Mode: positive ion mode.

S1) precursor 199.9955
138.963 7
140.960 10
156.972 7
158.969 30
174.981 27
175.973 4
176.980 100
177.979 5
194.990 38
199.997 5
Reads as inorganic or metal-containing ion. (p = 0.80). Eluted at 130 s.

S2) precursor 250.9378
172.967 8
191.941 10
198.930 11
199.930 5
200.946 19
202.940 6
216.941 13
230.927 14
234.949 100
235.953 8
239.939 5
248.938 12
Reads as inorganic or metal-containing ion. (p = 0.80). Eluted at 136 s.

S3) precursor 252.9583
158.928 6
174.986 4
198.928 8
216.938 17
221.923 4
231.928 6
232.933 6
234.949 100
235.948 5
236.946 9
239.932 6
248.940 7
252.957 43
Reads as inorganic or metal-containing ion. (p = 0.80). Eluted at 137 s.

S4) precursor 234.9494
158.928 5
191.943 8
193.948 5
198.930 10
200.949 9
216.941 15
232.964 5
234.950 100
Reads as inorganic or metal-containing ion. A better scan would help confirm this. (p = 0.61). Eluted at 137 s.

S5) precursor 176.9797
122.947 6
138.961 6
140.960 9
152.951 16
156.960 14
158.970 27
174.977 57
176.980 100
Reads as inorganic or metal-containing ion. (p = 0.80). Eluted at 138 s.

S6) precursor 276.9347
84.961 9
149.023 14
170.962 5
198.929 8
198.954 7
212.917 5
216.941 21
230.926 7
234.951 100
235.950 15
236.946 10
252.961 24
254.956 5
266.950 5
Reads as inorganic or metal-containing ion. (p = 0.80). Eluted at 142 s.

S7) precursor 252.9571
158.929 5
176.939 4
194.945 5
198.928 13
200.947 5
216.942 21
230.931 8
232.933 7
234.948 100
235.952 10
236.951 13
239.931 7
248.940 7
Reads as inorganic or metal-containing ion. (p = 0.80). Eluted at 144 s.

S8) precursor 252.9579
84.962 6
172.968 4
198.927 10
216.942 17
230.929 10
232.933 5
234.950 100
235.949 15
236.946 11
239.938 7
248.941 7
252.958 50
Reads as inorganic or metal-containing ion. (p = 0.80). Eluted at 146 s.

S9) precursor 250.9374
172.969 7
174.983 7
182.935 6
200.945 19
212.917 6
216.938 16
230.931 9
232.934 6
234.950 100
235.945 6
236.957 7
Reads as inorganic or metal-containing ion. (p = 0.80). Eluted at 150 s.

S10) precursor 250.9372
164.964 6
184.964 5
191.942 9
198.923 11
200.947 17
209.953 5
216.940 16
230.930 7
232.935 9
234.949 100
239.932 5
Reads as inorganic or metal-containing ion. (p = 0.80). Eluted at 152 s.

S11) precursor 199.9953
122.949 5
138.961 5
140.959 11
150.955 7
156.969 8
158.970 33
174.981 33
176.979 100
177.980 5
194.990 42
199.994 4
Reads as inorganic or metal-containing ion. (p = 0.80). Eluted at 160 s.

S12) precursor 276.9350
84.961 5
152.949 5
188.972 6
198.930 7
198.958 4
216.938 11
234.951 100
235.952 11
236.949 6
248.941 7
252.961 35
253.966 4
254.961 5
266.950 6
Reads as inorganic or metal-containing ion. (p = 0.80). Eluted at 161 s.

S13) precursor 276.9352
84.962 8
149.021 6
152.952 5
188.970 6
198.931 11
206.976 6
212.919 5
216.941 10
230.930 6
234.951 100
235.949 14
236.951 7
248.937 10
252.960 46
Reads as inorganic or metal-containing ion. (p = 0.80). Eluted at 168 s.

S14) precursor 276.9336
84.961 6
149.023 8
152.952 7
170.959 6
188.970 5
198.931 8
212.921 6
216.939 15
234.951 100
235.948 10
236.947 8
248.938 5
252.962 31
Reads as inorganic or metal-containing ion. (p = 0.80). Eluted at 175 s.

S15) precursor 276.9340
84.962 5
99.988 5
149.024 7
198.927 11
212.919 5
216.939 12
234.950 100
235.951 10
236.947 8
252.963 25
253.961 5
Reads as inorganic or metal-containing ion. (p = 0.80). Eluted at 177 s.

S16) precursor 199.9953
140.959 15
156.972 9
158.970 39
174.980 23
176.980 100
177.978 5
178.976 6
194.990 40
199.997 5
Reads as inorganic or metal-containing ion. (p = 0.80). Eluted at 192 s.

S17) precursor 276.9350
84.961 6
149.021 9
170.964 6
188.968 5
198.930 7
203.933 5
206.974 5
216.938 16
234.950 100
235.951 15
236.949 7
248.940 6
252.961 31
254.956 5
Reads as inorganic or metal-containing ion. (p = 0.80). Eluted at 208 s.

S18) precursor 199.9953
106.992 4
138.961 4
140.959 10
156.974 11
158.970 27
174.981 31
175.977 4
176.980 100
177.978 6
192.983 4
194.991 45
Reads as inorganic or metal-containing ion. (p = 0.80). Eluted at 225 s.

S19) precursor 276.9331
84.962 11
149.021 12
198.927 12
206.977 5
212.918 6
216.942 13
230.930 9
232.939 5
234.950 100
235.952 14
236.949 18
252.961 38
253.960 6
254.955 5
Reads as inorganic or metal-containing ion. (p = 0.80). Eluted at 240 s.

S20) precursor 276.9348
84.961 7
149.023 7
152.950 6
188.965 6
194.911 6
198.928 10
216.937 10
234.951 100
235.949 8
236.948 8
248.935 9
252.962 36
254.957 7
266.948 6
Reads as inorganic or metal-containing ion. (p = 0.80). Eluted at 242 s.

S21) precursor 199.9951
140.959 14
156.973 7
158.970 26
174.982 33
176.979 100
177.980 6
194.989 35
Reads as inorganic or metal-containing ion. (p = 0.80). Eluted at 256 s.

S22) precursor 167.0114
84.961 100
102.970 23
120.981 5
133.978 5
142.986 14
Reads as inorganic or metal-containing ion. (p = 0.80). Eluted at 261 s.

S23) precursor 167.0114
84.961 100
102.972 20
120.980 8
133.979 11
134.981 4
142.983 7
Probably not a sample metabolite as such: calcium adduct ion, CaC3H8N2O2Na+. (p = 0.86). Eluted at 263 s.

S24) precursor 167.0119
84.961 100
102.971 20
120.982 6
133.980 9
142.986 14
Reads as inorganic or metal-containing ion. (p = 0.80). Eluted at 269 s.

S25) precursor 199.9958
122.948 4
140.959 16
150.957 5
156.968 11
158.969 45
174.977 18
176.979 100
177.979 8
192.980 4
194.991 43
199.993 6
Reads as inorganic or metal-containing ion. (p = 0.80). Eluted at 287 s.

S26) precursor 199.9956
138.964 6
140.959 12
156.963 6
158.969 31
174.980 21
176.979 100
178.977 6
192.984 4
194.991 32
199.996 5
Reads as inorganic or metal-containing ion. (p = 0.80). Eluted at 320 s.

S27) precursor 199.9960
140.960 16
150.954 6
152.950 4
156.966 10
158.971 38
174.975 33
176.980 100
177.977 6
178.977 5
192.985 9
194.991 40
Reads as inorganic or metal-containing ion. A better scan would help confirm this. (p = 0.60). Eluted at 352 s.

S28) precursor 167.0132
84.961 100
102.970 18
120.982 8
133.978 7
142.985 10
Reads as inorganic or metal-containing ion. (p = 0.80). Eluted at 375 s.

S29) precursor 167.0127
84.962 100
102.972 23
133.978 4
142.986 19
Reads as inorganic or metal-containing ion. (p = 0.80). Eluted at 419 s.

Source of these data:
Acquired on: impact
Sample: a blank or control run
Method: C18 RP-UHPLC positive maXis Impact
